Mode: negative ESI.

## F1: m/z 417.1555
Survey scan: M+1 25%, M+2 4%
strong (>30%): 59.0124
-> The ion is C22H25O8-. A better scan would help confirm this. Elutes at 44 s. Energy setting: 32.5.

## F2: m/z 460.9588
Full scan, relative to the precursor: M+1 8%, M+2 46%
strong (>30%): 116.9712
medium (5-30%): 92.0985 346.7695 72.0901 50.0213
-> Reads as inorganic or metal-containing ion. A better scan would help confirm this. Elutes at 22 s. Energy setting: 32.5.

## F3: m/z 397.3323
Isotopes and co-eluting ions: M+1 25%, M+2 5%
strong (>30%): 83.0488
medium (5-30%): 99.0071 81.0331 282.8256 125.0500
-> Tentative composition C24H45O4-. A better scan would help confirm this. Elutes at 175 s. Energy setting: 32.5.

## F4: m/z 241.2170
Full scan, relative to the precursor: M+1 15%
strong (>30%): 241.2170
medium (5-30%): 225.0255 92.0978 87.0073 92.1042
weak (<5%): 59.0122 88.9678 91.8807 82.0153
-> Tentative composition C15H29O2-. Possibly formed in the source. Elutes at 181 s. Energy setting: 32.5.

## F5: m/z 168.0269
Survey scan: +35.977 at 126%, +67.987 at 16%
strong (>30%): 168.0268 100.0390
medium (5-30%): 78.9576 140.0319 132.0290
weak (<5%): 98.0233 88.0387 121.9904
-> Probably not a sample metabolite as such: salt cluster ion, C5H7NO4Na-. Elutes at 14 s. Energy setting: 32.5.

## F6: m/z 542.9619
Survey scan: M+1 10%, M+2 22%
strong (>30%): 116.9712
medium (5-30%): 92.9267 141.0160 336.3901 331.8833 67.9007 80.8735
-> Reads as inorganic or metal-containing ion. Elutes at 22 s. Energy setting: 32.5.

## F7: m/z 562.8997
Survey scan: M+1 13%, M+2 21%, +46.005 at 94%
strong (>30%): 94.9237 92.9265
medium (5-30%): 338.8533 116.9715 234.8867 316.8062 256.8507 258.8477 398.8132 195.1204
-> Reads as inorganic or metal-containing ion. Elutes at 20 s. Energy setting: 32.5.

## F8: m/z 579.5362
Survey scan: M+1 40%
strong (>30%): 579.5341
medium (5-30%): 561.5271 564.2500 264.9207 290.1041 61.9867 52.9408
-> Tentative composition C37H71O4-. Elutes at 191 s. Energy setting: 32.5.

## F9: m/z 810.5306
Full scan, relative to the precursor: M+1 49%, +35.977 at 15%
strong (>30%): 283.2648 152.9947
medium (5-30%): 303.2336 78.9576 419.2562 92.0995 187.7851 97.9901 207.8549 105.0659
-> The ion is C44H77NO10P-. Elutes at 189 s. Energy setting: 32.5.

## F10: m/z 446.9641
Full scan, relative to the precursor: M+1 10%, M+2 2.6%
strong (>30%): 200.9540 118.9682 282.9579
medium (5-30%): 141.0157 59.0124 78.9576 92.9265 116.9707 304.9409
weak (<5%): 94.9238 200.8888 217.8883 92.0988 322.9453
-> Reads as inorganic or metal-containing ion. Elutes at 20 s. Energy setting: 32.5.

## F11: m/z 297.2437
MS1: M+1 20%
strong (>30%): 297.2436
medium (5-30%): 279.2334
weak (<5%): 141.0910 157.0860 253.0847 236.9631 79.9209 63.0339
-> Ion C18H33O3-, likely [M-H]- of C18H34O3; structure open. Elutes at 129 s. Energy setting: 32.5.

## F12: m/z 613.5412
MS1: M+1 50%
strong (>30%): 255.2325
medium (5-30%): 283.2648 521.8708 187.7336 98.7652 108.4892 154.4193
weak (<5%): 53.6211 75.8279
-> Tentative composition C37H73O6-. Elutes at 171 s. Energy setting: 32.5.
Peak formulas, by exact mass: 255.2325 C16H31O2-

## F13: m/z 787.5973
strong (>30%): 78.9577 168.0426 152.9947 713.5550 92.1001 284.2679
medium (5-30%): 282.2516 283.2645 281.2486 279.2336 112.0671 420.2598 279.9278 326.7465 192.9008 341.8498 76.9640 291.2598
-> The ion is C43H84N2O8P-. A better scan would help confirm this. The spectrum may be mixed. Elutes at 191 s. Energy setting: 32.5.

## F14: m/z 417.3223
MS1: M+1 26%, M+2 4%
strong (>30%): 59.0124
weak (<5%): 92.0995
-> Tentative composition C23H45O6-. A better scan would help confirm this. Elutes at 178 s. Energy setting: 32.5.

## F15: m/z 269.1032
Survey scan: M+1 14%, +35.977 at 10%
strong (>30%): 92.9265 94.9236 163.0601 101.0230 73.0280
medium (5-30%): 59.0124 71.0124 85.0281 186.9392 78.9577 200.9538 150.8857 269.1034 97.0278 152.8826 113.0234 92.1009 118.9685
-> Ion C13H17O6-, likely [M-H]- of C13H18O6; structure open. Some main peaks are unassigned, so the spectrum may be mixed. Elutes at 20 s. Energy setting: 32.5.

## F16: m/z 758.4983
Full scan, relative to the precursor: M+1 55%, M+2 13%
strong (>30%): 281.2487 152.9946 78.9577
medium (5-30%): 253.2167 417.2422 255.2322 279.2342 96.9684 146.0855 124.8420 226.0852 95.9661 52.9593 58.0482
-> Ion C40H73NO10P-, likely [M-H]- of C40H74NO10P; structure open. Class: Glycerophospholipids. A better scan would help confirm this. Elutes at 175 s. Energy setting: 32.5.
Peak formulas, by exact mass: 96.9684 H2O4P- | 152.9946 C3H6O5P- | 226.0852 C7H17NO5P- | 253.2167 C16H29O2- | 255.2322 C16H31O2- | 281.2487 C18H33O2-

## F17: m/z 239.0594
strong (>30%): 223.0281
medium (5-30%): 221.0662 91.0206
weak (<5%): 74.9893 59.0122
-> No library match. Candidate ion formulas, none certain: C11H12ClN2O2- (score 0.40, explains 43%). Elutes at 153 s. Energy setting: 32.5.

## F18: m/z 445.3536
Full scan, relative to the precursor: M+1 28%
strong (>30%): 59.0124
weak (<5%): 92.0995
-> Tentative composition C25H49O6-. Elutes at 174 s. Energy setting: 32.5.

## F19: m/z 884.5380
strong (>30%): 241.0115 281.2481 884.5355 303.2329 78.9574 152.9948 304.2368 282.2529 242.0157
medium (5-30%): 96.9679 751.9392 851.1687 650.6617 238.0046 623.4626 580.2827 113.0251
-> Lipid PI 38:5 (C47H81O13P, [M-H]-); chains and positions are not fixed. What was isolated is the M+1 isotope of that ion. Elutes at 180 s. Energy setting: 32.5.

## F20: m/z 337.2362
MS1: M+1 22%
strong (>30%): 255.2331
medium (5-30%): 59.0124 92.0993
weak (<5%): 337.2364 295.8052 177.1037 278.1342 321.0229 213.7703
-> Tentative composition C18H34NaO4-. This ion alone may not settle the call. Elutes at 164 s. Energy setting: 32.5.
Peak formulas, by exact mass: 255.2331 C16H31O2- (C2H3NaO2 lost) | 337.2364 C18H34NaO4- precursor

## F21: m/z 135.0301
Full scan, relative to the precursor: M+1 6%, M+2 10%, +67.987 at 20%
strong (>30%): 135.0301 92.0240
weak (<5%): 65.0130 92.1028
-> The ion is C4H7O5-. This ion alone may not settle the call. Elutes at 17 s. Energy setting: 32.5.

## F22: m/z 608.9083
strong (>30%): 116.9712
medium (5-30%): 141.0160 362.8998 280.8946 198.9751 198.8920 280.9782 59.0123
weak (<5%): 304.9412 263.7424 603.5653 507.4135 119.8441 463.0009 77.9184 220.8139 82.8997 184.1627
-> Reads as inorganic or metal-containing ion. The spectrum may be mixed. Elutes at 20 s. Energy setting: 32.5.

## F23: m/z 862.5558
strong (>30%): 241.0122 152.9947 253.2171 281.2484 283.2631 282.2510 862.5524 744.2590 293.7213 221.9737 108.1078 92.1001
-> Likely the lipid PI 36:2 (C45H83O13P, [M-H]-). What was isolated is the M+1 isotope of that ion. Elutes at 189 s. Energy setting: 32.5.

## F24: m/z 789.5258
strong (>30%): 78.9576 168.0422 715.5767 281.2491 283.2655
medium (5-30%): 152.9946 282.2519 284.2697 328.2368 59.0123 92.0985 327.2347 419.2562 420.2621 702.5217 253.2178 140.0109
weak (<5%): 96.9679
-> Tentative composition C45H75NO8P-. What was isolated is the M+1 isotope of that ion. The spectrum may be mixed. Elutes at 193 s. Energy setting: 32.5.

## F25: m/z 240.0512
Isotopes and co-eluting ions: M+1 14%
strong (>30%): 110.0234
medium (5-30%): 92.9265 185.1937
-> The ion is C10H10NO6-. A better scan would help confirm this. Elutes at 13 s. Energy setting: 32.5.

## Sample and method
Source: Homo sapiens
Instrument: Thermo Q Exactive Orbitrap
Preparation in this study: Frozen cell pellets extracted with cold methanol (2 million cells/mL), vortexed 30 min at 4 C, centrifuged. Reversed-phase C18 UHPLC on Q Exactive Orbitrap, positive and negative ion modes, full MS 125-1500 m/z plus top 10 MS2.
Extract: methanol
Material: melanoma cells
Method: negative ion mode, C18 reversed phase
Strain: A375
Sample: chromatography: Reversed phase; Phenomenex Kinetex C18 (30 x 2.1mm,1.7 um)
Study: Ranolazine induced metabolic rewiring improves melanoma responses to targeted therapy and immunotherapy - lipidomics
